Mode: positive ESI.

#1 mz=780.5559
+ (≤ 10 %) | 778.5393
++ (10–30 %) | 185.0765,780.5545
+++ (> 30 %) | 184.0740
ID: C44H79NO8P+; most likely C44H78NO8P as [M+H]+. No structure assigned. Likely class: Glycerophospholipids. Estimated probability 0.91. tR 419 s.

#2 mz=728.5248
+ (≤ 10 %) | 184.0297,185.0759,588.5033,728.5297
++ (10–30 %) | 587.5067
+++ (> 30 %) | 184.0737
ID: Ion formula probably C40H75NO8P+. Likely class: Glycerophospholipids. Estimated probability 0.82. tR 458 s.
Peaks: 728.5297: C40H75NO8P+ (precursor); 587.5067: C38H67O4+ (loss of C2H8NO4P)

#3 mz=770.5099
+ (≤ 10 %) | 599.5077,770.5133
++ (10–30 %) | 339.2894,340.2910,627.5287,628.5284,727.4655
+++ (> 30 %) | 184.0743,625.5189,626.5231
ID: Ion formula probably C45H73NO7P+. Estimated probability 0.75. tR 481 s.
Peaks: 770.5133: C45H73NO7P+ (precursor); 625.5189: C41H69O4+ (loss of C4H4NO3P); 339.2894: C21H39O3+

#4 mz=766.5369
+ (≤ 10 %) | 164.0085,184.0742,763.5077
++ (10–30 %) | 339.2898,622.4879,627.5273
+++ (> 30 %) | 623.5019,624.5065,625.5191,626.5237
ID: Ion formula C43H77NO8P+; adduct and structure open. Estimated probability 0.99. tR 488 s.
Peaks: 339.2898: C21H39O3+

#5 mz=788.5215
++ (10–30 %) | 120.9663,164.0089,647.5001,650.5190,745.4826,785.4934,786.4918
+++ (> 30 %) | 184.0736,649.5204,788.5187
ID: Ion formula probably C43H76NNaO8P+. Estimated probability 0.59. tR 507 s.
Peaks: 788.5187: C43H76NNaO8P+ (precursor); 745.4826: C41H71NaO8P+ (loss of C2H5N); 650.5190: C42H68NO4+ (loss of CH8NaO4P); 164.0089: C2H8NNaO4P+

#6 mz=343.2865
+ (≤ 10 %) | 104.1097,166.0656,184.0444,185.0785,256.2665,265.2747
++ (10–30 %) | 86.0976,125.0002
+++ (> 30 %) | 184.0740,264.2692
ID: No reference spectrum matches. Formula candidates: C21H35N4+, score 0.35. By mass alone: 86.0976 C5H12N+. tR 541 s.

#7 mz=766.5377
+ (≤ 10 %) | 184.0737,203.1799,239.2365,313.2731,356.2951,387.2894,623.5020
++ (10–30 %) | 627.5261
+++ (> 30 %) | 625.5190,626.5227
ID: Ion formula C43H77NO8P+; adduct and structure open. tR 552 s.

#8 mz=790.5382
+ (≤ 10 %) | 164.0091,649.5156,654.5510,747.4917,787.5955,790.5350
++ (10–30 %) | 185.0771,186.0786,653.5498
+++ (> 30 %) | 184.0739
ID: Ion formula probably C45H77NO8P+. Estimated probability 0.71. tR 653 s.
Peaks: 790.5350: C45H77NO8P+ (precursor); 653.5498: C43H73O4+ (loss of C2H4NO4P)

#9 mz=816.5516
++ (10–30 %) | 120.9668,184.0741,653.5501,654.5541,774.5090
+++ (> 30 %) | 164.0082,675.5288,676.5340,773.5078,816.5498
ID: Ion formula probably C45H80NNaO8P+. Likely class: Glycerophospholipids. Estimated probability 0.88. tR 689 s.
Peaks: 816.5498: C45H80NNaO8P+ (precursor); 773.5078: C43H75NaO8P+ (loss of C2H5N); 676.5340: C44H70NO4+ (loss of CH10NaO4P); 164.0082: C2H8NNaO4P+

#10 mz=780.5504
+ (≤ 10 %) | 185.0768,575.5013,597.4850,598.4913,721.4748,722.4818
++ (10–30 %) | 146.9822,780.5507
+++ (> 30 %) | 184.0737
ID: Ion formula probably C42H80NNaO8P+. Likely class: Glycerophospholipids. Estimated probability 0.62. tR 690 s.
Peaks: 780.5507: C42H80NNaO8P+ (precursor); 721.4748: C39H71NaO8P+ (loss of C3H9N); 146.9822: C2H5NaO4P+

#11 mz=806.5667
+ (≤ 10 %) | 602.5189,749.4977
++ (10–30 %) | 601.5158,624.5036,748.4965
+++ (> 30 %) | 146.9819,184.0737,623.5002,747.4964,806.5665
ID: Ion formula probably C44H82NNaO8P+. Likely class: Glycerophospholipids. Estimated probability 0.74. tR 734 s.
Peaks: 806.5665: C44H82NNaO8P+ (precursor); 747.4964: C41H73NaO8P+ (loss of C3H9N); 146.9819: C2H5NaO4P+

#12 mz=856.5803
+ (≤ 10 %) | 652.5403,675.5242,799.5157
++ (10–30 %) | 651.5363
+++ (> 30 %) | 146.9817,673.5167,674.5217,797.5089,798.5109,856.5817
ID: A weak lead: PC 40:6, C48H84NO8P, [M+Na]+. Estimated probability 0.56. tR 749 s.
Peaks: 856.5817: C48H84NNaO8P+ (precursor); 798.5109: C44H74NNaO8P+ (loss of C4H10); 797.5089: C45H75NaO8P+ (loss of C3H9N); 146.9817: C2H5NaO4P+

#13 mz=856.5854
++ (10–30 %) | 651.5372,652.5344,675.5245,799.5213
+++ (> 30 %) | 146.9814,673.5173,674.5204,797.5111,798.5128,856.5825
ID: A weak lead: PC 40:6, C48H84NO8P, [M+Na]+. Estimated probability 0.56. tR 783 s.
Peaks: 856.5825: C48H84NNaO8P+ (precursor); 799.5213: C45H77NaO8P+ (loss of C3H7N); 797.5111: C45H75NaO8P+ (loss of C3H9N); 652.5344: C42H70NO4+; 146.9814: C2H5NaO4P+

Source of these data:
Instrument: maXis
Run type: blank
Method: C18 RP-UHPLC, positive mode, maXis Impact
Study: GFOP - Food - Plate6 chocolate tea egg
Accession: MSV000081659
